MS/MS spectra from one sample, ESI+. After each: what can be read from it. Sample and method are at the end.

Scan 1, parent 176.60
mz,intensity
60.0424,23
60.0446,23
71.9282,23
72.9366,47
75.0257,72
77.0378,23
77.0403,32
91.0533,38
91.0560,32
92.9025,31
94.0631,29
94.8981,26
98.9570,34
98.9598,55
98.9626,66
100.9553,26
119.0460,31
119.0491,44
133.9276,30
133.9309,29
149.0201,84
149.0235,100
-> No confident formula. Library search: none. Elutes at 11.2 min.

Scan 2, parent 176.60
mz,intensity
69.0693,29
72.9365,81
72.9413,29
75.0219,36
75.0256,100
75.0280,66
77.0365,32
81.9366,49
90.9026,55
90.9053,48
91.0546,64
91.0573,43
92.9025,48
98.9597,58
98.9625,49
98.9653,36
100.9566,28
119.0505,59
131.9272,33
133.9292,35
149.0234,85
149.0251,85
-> No confident formula. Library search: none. Elutes at 11.1 min.

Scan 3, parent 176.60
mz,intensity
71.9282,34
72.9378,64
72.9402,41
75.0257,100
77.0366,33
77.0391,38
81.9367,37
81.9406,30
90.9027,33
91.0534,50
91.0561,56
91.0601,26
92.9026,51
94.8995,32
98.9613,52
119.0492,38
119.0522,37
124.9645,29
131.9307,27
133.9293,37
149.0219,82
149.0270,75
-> No confident formula. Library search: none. Elutes at 11.2 min.

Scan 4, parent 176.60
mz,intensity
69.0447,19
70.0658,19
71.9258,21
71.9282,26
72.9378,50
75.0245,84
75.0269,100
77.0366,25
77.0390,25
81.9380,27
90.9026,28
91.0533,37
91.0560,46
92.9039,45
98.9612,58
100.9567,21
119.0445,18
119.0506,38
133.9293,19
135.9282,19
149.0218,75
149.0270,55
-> No confident formula. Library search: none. Elutes at 10.9 min.

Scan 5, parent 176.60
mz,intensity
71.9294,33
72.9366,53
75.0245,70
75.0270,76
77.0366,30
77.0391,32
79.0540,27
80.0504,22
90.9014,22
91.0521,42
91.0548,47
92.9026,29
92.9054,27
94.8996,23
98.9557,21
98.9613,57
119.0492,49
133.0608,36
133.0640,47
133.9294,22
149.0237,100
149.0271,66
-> No confident formula. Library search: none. Elutes at 11.0 min.

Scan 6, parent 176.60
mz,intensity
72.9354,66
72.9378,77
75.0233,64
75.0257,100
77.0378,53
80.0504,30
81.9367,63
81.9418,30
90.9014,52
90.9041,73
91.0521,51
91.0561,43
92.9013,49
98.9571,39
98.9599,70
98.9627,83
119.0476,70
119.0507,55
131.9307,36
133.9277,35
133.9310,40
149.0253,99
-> No confident formula. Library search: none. Elutes at 11.1 min.

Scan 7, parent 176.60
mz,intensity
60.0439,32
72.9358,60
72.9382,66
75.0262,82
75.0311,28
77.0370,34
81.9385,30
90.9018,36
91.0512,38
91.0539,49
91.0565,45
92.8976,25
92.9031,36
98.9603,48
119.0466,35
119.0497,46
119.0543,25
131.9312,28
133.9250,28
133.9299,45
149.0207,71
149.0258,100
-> No confident formula. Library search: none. Elutes at 11.0 min.

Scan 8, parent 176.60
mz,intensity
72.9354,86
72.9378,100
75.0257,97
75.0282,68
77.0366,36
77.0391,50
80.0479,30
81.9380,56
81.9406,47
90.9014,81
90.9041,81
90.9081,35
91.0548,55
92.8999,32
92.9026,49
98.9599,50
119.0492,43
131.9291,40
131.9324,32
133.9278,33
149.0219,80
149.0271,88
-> No confident formula. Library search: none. Elutes at 11.1 min.

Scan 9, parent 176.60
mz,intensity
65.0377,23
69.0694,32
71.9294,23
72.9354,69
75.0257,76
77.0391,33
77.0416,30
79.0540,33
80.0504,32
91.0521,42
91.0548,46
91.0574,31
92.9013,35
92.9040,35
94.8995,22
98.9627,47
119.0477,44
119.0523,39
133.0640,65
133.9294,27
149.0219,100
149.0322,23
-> No confident formula. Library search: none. Elutes at 11.0 min.

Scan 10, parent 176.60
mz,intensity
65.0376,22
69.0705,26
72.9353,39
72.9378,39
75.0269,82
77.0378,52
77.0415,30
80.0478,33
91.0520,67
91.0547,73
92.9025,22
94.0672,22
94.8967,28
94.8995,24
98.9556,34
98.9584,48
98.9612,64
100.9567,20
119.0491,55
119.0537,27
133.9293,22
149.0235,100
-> No confident formula. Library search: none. Elutes at 11.1 min.

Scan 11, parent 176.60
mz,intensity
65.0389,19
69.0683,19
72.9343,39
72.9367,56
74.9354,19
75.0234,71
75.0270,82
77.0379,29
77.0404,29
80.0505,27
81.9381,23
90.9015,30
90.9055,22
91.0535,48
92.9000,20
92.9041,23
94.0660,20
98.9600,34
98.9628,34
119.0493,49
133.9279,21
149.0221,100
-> No confident formula. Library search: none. Elutes at 11.1 min.

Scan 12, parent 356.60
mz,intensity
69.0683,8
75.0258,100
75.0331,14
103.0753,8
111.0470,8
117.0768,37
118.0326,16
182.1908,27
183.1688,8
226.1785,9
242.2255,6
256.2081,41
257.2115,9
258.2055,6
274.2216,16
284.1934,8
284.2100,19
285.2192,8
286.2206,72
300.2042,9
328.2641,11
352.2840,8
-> Fragments with one fitting formula: 103.0753 C5H11O2+. No confident formula. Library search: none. Elutes at 11.2 min.

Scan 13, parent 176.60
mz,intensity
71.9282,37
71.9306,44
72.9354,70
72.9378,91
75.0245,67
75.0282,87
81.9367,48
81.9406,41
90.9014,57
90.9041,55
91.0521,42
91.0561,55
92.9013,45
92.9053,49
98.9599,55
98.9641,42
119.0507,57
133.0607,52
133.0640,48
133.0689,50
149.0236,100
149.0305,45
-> No confident formula. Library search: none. Elutes at 11.0 min.

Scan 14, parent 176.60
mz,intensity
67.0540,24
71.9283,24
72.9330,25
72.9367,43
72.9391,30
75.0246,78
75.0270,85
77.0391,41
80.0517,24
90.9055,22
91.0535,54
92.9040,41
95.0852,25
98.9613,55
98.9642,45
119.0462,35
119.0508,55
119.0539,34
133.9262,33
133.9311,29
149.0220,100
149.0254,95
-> No confident formula. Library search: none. Elutes at 11.2 min.

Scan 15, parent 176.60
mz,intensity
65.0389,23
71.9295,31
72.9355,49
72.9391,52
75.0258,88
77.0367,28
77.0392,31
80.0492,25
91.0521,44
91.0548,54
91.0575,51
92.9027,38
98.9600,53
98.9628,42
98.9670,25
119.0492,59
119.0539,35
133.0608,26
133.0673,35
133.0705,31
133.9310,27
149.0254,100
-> No confident formula. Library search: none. Elutes at 11.0 min.

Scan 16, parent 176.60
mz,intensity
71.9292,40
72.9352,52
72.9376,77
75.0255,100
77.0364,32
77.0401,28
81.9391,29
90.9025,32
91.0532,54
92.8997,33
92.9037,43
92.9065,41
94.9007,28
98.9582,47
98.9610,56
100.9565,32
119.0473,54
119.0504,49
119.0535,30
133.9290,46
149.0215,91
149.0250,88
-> No confident formula. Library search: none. Elutes at 10.9 min.

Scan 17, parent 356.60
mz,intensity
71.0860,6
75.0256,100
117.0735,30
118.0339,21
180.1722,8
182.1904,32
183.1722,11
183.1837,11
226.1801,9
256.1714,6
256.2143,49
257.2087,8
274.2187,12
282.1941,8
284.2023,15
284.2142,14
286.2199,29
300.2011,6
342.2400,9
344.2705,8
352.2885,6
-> Fragments with one fitting formula: 71.0860 C5H11+. No confident formula. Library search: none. Elutes at 11.1 min.

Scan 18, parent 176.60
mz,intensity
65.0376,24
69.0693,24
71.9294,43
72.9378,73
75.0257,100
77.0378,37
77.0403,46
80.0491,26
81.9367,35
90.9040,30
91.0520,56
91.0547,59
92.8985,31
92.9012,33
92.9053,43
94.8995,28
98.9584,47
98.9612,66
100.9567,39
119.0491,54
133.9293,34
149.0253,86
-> No confident formula. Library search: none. Elutes at 11.1 min.

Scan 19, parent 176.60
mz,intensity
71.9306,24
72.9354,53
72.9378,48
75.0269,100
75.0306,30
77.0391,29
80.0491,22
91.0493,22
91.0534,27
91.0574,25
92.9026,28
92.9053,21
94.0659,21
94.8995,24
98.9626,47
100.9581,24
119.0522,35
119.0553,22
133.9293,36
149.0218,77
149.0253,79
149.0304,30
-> No confident formula. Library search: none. Elutes at 11.2 min.

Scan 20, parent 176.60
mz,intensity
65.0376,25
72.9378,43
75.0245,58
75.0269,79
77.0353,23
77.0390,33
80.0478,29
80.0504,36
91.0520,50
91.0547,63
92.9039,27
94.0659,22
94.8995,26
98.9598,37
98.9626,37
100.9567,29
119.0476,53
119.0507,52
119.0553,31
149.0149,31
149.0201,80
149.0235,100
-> No confident formula. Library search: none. Elutes at 11.2 min.

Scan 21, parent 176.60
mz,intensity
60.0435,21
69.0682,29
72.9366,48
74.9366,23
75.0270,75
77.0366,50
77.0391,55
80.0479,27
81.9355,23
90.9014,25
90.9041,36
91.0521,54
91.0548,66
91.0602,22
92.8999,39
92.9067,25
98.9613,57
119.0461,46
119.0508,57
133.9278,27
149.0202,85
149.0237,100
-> No confident formula. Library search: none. Elutes at 11.1 min.

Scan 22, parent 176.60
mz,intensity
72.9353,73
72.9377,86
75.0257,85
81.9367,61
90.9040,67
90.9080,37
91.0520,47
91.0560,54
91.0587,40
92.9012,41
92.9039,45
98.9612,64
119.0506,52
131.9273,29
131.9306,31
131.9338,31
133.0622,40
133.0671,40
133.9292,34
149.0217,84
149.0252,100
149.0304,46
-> No confident formula. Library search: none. Elutes at 11.0 min.

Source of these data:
Species named by the depositors: Water
Study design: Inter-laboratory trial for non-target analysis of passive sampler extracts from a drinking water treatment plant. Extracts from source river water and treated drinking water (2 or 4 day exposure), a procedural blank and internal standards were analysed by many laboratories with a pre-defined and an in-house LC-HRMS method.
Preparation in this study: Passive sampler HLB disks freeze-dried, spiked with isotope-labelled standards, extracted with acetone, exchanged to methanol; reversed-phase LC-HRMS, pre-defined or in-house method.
Method: in-house method, reversed-phase LC-HRMS
Material: drinking water passive sampler extract
Tags: Network
